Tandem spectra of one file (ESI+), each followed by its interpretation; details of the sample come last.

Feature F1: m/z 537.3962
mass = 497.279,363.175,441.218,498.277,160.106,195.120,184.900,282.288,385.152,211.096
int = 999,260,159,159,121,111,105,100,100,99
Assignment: Small ions: 160.106 C6H14N3O2+. tR 8.4 min.

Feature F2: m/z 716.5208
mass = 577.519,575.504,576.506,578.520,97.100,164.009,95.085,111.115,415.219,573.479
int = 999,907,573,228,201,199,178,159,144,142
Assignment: Ion formula probably C39H75NO8P+. Class: Glycerophospholipids. tR 9.2 min.
Annotated peaks: m/z 95.085 C7H11+ | m/z 97.100 C7H13+ | m/z 164.009 C4H7NO4P+ | m/z 575.504 C37H67O4+ | m/z 576.506 C33H71NO4P+ | m/z 577.519 C37H69O4+

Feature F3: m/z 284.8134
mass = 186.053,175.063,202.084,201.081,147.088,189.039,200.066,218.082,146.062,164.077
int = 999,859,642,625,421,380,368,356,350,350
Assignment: No confident match or formula. tR 10.8 min.

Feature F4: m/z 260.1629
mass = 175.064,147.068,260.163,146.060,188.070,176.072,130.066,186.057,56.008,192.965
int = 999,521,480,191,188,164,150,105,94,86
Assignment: Ion formula probably C16H22NO2+. tR 11.4 min.

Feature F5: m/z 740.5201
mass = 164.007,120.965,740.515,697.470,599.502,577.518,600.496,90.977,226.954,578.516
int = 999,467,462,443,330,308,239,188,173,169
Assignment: Ion C39H76NNaO8P+, likely [M+Na]+ of C39H76NO8P; structure open. Class: Glycerophospholipids. tR 13.2 min.
Annotated peaks: m/z 164.007 C2H8NNaO4P+ | m/z 578.516 C36H68NO4+ | m/z 599.502 C37H68NaO4+ | m/z 740.515 C39H76NNaO8P+ precursor

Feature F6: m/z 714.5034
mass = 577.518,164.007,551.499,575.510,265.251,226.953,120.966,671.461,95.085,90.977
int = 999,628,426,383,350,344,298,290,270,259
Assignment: Tentatively the lipid PE 32:0 (C37H74NO8P, [M+Na]+). tR 13.2 min.
Annotated peaks: m/z 95.085 C7H11+ | m/z 164.007 C2H8NNaO4P+ | m/z 671.461 C35H69NaO8P+ loss of C2H5N

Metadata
Source: Pseudomonas aeruginosa
Acquired on: maXis
Preparation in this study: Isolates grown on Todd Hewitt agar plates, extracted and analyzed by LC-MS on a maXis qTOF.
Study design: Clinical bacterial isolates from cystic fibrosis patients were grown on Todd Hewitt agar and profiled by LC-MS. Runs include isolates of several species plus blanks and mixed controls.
Medium: Todd Hewitt agar
Material: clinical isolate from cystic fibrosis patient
Data set: CF Strains Todd Hewitt Agar
